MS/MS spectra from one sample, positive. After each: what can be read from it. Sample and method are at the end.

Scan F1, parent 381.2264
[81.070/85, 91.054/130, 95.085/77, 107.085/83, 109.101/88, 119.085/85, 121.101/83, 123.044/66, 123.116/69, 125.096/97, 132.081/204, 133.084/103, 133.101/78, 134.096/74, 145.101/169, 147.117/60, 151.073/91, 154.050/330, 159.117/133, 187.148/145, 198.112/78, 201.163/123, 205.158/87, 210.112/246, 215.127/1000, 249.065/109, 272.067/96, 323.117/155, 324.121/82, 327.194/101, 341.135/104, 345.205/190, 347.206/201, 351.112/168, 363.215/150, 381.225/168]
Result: Ion C21H33O6+, likely [M+H]+ of C21H32O6; structure open. Confidence 0.73. tR 4.0 min.
Fragment ions: 81.070 C6H9+; 91.054 C7H7+; 95.085 C7H11+; 107.085 C8H11+; 109.101 C8H13+; 119.085 C9H11+; 123.044 C7H7O2+; 123.116 C9H15+; 125.096 C8H13O+; 133.101 C10H13+; 145.101 C11H13+; 147.117 C11H15+; 159.117 C12H15+; 187.148 C14H19+; 201.163 C15H21+; 205.158 C14H21O+; 215.127 C11H19O4+; 327.194 C21H27O3+ (3 H2O lost); 345.205 C21H29O4+ (2 H2O lost); 363.215 C21H31O5+ (H2O lost); 381.225 C21H33O6+ (precursor)

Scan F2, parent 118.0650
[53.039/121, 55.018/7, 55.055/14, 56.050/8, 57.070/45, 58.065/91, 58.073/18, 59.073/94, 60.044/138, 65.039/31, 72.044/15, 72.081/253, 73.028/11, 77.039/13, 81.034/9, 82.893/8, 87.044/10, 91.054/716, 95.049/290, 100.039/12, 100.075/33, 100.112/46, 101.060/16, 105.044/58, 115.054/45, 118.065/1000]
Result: Composition C8H8N+; not identified further. tR 3.5 min.

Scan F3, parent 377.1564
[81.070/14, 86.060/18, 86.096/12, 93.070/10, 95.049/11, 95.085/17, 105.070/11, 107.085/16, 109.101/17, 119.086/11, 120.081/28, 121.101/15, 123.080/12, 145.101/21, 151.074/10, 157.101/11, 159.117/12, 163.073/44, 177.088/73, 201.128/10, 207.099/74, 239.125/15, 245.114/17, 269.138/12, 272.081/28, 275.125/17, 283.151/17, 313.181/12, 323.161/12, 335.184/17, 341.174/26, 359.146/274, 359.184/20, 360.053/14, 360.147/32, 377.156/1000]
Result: Neutral losses: H2O to 359.146. Formula candidates: C18H26NaO7+ (74% of fragment height). If right, neutral C18H26O7, [M+Na]+. If C18H26NaO7+: main product ions: 359.146 C18H24NaO6+, 275.125 C14H20NaO4+, 269.138 C14H21O5+, 245.114 C13H18NaO3+, 239.125 C11H20NaO4+, 207.099 C10H16NaO3+, 177.088 C9H14NaO2+, 163.073 C8H12NaO2+, 159.117 C12H15+, 145.101 C11H13+, 123.080 C8H11O+, 119.086 C9H11+, 109.101 C8H13+, 107.085 C8H11+, 95.085 C7H11+, 95.049 C6H7O+, 81.070 C6H9+. tR 4.1 min.

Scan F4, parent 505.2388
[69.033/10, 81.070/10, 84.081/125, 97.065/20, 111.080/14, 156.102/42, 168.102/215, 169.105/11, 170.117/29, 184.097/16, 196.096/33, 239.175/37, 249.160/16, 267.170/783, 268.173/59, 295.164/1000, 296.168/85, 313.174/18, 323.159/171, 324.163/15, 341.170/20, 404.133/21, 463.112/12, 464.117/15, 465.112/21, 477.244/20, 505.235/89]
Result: By mass alone: 84.081 C5H10N+. Formula candidates: C22H37N2O11+ (83% of fragment height); C23H41N2O6S2+ (93% of fragment height). tR 3.8 min.

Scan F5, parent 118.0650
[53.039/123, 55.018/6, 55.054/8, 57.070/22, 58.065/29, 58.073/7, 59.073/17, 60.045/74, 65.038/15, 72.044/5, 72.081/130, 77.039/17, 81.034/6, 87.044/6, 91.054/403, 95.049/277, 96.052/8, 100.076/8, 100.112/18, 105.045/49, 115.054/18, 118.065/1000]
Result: Composition C8H8N+; not identified further. tR 3.3 min.

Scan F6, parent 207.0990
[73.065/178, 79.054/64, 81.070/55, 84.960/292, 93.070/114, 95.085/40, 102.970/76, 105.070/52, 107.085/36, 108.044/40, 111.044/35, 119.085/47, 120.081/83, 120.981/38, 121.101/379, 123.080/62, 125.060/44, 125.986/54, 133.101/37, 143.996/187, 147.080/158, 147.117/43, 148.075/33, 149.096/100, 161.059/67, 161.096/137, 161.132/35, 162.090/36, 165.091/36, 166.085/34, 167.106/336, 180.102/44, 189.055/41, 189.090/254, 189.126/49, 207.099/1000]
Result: By mass alone: 125.060 C7H9O2+, 123.080 C8H11O+, 111.044 C6H7O2+, 107.085 C8H11+, 95.085 C7H11+, 93.070 C7H9+, 81.070 C6H9+, 79.054 C6H7+, 73.065 C4H9O+. tR 3.2 min.

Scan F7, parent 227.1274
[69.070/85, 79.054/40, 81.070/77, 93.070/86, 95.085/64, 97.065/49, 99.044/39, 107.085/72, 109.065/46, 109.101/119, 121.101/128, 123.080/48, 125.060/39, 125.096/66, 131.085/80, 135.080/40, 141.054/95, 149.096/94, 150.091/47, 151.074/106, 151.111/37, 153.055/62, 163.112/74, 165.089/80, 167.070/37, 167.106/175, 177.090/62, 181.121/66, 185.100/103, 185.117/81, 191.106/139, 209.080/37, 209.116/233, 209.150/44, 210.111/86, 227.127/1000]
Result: Neutral losses: H2O to 209.116, 2 H2O to 191.106, C2H2O to 185.117, C2H4O2 to 167.106. By mass alone: 167.070 C9H11O3+, 163.112 C11H15O+, 153.055 C8H9O3+, 151.111 C10H15O+, 150.091 C9H12NO+, 149.096 C10H13O+, 141.054 C7H9O3+, 135.080 C9H11O+, 125.096 C8H13O+, 125.060 C7H9O2+, 123.080 C8H11O+, 109.101 C8H13+, 109.065 C7H9O+, 107.085 C8H11+, 99.044 C5H7O2+, 97.065 C6H9O+, 95.085 C7H11+, 93.070 C7H9+, 81.070 C6H9+, 79.054 C6H7+, 69.070 C5H9+. tR 3.3 min.

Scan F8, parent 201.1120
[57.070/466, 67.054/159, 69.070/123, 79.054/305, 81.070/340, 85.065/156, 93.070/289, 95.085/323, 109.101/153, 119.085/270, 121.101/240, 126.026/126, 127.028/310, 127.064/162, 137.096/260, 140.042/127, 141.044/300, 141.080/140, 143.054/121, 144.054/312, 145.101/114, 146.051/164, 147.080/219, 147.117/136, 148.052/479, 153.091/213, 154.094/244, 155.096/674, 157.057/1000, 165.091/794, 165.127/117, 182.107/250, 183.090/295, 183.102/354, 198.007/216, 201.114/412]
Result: Ion C10H17O4+, likely [M+H]+ of C10H16O4; structure open. tR 4.1 min.

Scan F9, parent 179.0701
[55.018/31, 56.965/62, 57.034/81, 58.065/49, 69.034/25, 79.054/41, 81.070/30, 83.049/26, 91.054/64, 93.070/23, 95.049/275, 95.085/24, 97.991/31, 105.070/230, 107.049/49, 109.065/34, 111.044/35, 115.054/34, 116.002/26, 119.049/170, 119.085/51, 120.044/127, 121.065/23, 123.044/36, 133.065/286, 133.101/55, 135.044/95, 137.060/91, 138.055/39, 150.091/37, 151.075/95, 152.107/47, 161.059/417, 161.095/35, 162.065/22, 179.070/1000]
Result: Ion C10H11O3+, likely [M+H]+ of C10H10O3; structure open. Confidence 0.87. tR 3.6 min.
Fragment ions: 55.018 C3H3O+; 57.034 C3H5O+; 69.034 C4H5O+; 79.054 C6H7+; 81.070 C6H9+ (C4H2O3 lost); 83.049 C5H7O+ (C5H4O2 lost); 91.054 C7H7+ (C3H4O3 lost); 93.070 C7H9+ (C3H2O3 lost); 95.049 C6H7O+ (C4H4O2 lost); 95.085 C7H11+ (C3O3 lost); 105.070 C8H9+ (C2H2O3 lost); 107.049 C7H7O+ (C3H4O2 lost); 109.065 C7H9O+ (C3H2O2 lost); 111.044 C6H7O2+ (C4H4O lost); 115.054 C9H7+ (CH2O2 + H2O lost); 119.049 C8H7O+ (C2H4O2 lost); 121.065 C8H9O+ (C2H2O2 lost); 123.044 C7H7O2+ (C3H4O lost); 133.065 C9H9O+ (CH2O2 lost); 135.044 C8H7O2+ (C2H4O lost); 137.060 C8H9O2+ (C2H2O lost); 151.075 C9H11O2+ (CO lost); 161.059 C10H9O2+ (H2O lost); 179.070 C10H11O3+ (precursor)

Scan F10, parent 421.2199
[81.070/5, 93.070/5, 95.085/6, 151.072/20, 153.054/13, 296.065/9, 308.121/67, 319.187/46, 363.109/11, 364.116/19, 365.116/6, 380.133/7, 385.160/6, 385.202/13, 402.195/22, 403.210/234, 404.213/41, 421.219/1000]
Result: Ion C21H34NaO7+, likely [M+Na]+ of C21H34O7; structure open. tR 3.9 min.

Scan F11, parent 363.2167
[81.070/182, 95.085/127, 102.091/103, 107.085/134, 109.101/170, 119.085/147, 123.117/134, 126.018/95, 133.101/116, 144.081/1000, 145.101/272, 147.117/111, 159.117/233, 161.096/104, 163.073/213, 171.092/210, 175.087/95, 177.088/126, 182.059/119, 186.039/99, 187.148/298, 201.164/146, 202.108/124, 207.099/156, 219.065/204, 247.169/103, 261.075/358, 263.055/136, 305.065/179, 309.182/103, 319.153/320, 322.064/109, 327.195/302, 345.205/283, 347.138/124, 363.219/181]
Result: Composition C21H31O5+; not identified further. This scan alone may not settle the call. Confidence 0.93. tR 3.7 min.
Fragment ions: 81.070 C6H9+; 95.085 C7H11+; 107.085 C8H11+; 109.101 C8H13+; 119.085 C9H11+; 123.117 C9H15+; 133.101 C10H13+; 145.101 C11H13+; 147.117 C11H15+; 159.117 C12H15+; 161.096 C11H13O+; 187.148 C14H19+; 201.164 C15H21+; 219.065 C12H11O4+; 247.169 C16H23O2+; 319.153 C18H23O5+ (C3H8 lost); 327.195 C21H27O3+ (2 H2O lost); 345.205 C21H29O4+ (H2O lost); 363.219 C21H31O5+ (precursor)

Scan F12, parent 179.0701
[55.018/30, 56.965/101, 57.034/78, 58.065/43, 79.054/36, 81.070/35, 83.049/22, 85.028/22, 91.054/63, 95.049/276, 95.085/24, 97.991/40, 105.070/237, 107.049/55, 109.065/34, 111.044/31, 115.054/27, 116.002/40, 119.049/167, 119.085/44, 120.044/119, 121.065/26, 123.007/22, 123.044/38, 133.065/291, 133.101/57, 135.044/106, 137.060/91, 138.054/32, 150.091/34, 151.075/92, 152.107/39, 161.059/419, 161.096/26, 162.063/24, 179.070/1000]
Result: Ion C10H11O3+, likely [M+H]+ of C10H10O3; structure open. Confidence 0.87. tR 3.8 min.
Fragment ions: 55.018 C3H3O+; 57.034 C3H5O+; 79.054 C6H7+; 81.070 C6H9+ (C4H2O3 lost); 83.049 C5H7O+ (C5H4O2 lost); 85.028 C4H5O2+ (C6H6O lost); 91.054 C7H7+ (C3H4O3 lost); 95.049 C6H7O+ (C4H4O2 lost); 95.085 C7H11+ (C3O3 lost); 105.070 C8H9+ (C2H2O3 lost); 107.049 C7H7O+ (C3H4O2 lost); 109.065 C7H9O+ (C3H2O2 lost); 111.044 C6H7O2+ (C4H4O lost); 115.054 C9H7+ (CH2O2 + H2O lost); 119.049 C8H7O+ (C2H4O2 lost); 121.065 C8H9O+ (C2H2O2 lost); 123.044 C7H7O2+ (C3H4O lost); 133.065 C9H9O+ (CH2O2 lost); 135.044 C8H7O2+ (C2H4O lost); 137.060 C8H9O2+ (C2H2O lost); 151.075 C9H11O2+ (CO lost); 161.059 C10H9O2+ (H2O lost); 179.070 C10H11O3+ (precursor)

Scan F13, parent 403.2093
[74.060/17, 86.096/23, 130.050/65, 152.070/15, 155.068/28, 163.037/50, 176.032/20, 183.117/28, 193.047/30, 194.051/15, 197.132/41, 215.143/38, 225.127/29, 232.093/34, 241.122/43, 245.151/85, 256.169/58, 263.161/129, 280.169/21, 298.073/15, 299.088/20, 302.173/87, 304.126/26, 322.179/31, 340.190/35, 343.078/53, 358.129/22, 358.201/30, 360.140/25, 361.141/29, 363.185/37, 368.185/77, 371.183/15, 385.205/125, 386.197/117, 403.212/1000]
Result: Neutral losses: CH4O to 371.183. By mass alone: 152.070 C8H10NO2+, 130.050 C5H8NO3+, 86.096 C5H12N+, 74.060 C3H8NO+. Commonly read as 86.096 (leucine or isoleucine immonium), though other structures fit. tR 3.9 min.

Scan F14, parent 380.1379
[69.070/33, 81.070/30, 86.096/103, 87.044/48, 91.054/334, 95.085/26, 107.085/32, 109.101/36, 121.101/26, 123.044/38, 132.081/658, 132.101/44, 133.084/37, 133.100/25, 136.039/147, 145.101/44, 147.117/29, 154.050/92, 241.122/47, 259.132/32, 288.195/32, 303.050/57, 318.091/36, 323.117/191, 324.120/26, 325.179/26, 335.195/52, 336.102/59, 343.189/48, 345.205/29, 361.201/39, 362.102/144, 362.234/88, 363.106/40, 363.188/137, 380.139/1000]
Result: [M+H]+ of C24H17N3O2, probably Benzomalvin B, CN1C(=O)c2ccccc2-n2c(nc3ccccc3c2=O)C1=Cc1ccccc1. Confidence 0.83. tR 3.5 min.
Possible structures for C24H17N3O2 [M+H]+ (probability): Benzomalvin B, CN1C(=O)c2ccccc2-n2c(nc3ccccc3c2=O)C1=Cc1ccccc1: 83%; none of these: 17%
Fragment ions: 81.070 C6H9+; 87.044 C4H7O2+; 91.054 C7H7+ benzyl/tropylium; 123.044 C7H7O2+; 132.081 C9H10N+; 136.039 C7H6NO2+; 318.091 C23H12NO+ (CH6N2O lost); 323.117 C22H15N2O+ (C2H3NO lost); 336.102 C23H14NO2+ (CH4N2 lost); 380.139 C24H18N3O2+ (precursor)

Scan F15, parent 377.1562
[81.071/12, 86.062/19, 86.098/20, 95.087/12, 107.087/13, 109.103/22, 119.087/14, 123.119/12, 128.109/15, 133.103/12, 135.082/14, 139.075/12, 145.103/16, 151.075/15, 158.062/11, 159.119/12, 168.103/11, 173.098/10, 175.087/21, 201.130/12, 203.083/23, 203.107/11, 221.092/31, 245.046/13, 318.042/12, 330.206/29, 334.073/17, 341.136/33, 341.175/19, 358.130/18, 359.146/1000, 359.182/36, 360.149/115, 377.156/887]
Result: Ion C18H26NaO7+, likely [M+Na]+ of C18H26O7; structure open. This scan alone may not settle the call. Confidence 0.89. tR 3.7 min.
Fragment ions: 359.146 C18H24NaO6+ (H2O lost); 377.156 C18H26NaO7+ (precursor)

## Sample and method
Sample origin: Alternaria
Instrument: Q Exactive
Study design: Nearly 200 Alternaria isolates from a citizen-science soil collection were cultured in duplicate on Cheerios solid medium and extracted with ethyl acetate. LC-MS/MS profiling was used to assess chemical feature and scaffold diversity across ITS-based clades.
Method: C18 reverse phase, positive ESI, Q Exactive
Time: 3 weeks
Material: fungal culture extract
Extract: ethyl acetate
Dataset: Chemical and Genetic Fungal Diversity
Tags: LCMS, ALTERNARIA
